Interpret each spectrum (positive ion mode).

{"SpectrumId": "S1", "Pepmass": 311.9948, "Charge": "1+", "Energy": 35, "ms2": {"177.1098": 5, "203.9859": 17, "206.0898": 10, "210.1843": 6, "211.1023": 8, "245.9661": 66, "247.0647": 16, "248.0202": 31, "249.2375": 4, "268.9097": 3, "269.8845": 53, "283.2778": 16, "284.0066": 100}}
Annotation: Likely inorganic or metal-containing ion. This scan alone may not settle the call. RT = 1.1 min

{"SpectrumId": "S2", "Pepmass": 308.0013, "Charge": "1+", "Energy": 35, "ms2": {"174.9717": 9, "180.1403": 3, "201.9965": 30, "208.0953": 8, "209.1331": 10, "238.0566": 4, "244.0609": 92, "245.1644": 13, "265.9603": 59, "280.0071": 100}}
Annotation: Likely inorganic or metal-containing ion. This scan alone may not settle the call. RT = 1.1 min

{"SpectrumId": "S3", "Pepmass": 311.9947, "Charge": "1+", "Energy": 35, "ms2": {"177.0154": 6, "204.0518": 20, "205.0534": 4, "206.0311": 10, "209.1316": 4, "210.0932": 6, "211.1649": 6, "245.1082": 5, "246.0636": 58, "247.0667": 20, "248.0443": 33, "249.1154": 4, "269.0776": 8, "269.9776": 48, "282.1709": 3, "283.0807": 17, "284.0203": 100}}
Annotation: Likely inorganic or metal-containing ion. This scan alone may not settle the call. RT = 1.2 min

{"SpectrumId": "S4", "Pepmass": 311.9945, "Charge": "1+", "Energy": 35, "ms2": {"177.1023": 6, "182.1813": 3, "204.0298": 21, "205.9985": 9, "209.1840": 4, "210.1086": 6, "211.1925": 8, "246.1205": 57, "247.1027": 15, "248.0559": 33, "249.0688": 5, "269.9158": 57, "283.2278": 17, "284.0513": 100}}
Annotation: Likely inorganic or metal-containing ion. This scan alone may not settle the call. RT = 1.2 min

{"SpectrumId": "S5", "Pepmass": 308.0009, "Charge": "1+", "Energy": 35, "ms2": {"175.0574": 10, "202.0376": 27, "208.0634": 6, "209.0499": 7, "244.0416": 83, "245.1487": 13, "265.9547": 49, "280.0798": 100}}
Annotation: Likely inorganic or metal-containing ion. This scan alone may not settle the call. RT = 1.1 min

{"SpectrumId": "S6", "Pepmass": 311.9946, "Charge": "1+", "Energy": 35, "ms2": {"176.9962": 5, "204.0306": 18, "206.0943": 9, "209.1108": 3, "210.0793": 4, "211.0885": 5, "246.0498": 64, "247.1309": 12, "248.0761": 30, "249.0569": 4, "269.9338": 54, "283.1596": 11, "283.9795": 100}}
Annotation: Likely inorganic or metal-containing ion. This scan alone may not settle the call. RT = 1.3 min

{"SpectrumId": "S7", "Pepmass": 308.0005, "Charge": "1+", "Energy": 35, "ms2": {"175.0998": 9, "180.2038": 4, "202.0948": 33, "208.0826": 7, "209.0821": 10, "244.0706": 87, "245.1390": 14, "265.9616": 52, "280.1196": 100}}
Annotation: Likely inorganic or metal-containing ion. This scan alone may not settle the call. RT = 1.2 min

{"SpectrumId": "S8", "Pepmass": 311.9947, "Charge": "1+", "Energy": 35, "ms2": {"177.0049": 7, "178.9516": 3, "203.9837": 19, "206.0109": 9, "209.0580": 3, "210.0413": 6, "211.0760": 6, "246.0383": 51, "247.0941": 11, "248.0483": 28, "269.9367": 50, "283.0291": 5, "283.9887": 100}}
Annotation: Likely metal adduct ion. This scan alone may not settle the call. RT = 1.3 min

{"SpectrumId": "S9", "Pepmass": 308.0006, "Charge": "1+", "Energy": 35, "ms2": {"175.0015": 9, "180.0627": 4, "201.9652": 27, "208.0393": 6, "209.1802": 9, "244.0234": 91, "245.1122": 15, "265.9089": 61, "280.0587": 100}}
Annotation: Likely inorganic or metal-containing ion. This scan alone may not settle the call. RT = 1.1 min

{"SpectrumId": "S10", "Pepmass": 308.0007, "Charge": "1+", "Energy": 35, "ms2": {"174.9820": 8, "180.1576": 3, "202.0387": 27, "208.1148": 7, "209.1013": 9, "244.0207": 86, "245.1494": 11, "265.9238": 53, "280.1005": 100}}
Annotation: Likely inorganic or metal-containing ion. This scan alone may not settle the call. RT = 1.3 min

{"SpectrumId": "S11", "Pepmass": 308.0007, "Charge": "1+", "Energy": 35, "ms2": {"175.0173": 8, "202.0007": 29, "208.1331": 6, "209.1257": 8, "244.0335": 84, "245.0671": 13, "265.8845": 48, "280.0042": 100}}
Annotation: Likely inorganic or metal-containing ion. This scan alone may not settle the call. RT = 1.3 min

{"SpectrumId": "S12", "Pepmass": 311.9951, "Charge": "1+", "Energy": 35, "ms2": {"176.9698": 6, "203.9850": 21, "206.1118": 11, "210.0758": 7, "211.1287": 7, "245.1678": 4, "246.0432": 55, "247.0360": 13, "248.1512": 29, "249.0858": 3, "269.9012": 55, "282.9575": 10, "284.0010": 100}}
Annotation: Likely inorganic or metal-containing ion. This scan alone may not settle the call. RT = 1.1 min

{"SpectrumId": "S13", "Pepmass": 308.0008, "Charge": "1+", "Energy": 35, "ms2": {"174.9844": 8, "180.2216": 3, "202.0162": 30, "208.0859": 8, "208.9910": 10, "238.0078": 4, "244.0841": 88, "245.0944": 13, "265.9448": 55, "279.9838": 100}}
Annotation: Likely inorganic or metal-containing ion. This scan alone may not settle the call. RT = 1.2 min

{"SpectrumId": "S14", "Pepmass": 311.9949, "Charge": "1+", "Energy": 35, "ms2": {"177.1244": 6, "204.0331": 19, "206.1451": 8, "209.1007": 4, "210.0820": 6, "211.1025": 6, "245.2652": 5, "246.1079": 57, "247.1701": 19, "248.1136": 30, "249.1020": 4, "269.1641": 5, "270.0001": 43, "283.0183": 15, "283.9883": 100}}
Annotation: Likely metal adduct ion. This scan alone may not settle the call. RT = 1.3 min

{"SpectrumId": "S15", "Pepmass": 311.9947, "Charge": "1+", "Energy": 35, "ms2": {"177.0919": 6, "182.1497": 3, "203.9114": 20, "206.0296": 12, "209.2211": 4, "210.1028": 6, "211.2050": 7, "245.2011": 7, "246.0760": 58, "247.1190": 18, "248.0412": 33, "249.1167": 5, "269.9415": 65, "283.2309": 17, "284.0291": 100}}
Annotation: Likely inorganic or metal-containing ion. This scan alone may not settle the call. RT = 1.2 min

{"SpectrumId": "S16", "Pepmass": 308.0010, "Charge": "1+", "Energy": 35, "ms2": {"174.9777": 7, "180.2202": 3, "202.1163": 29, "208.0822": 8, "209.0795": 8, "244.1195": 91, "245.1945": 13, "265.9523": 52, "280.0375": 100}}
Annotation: Likely inorganic or metal-containing ion. This scan alone may not settle the call. RT = 1.3 min

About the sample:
Species named by the depositors: Brassica oleracea var. capitata
Acquired on: LTQ-FT (Thermo Fisher Scientific)
This injection: organism: Brassica oleracea var. capitata; tissue: leaf; cultivar: Kanroku
Data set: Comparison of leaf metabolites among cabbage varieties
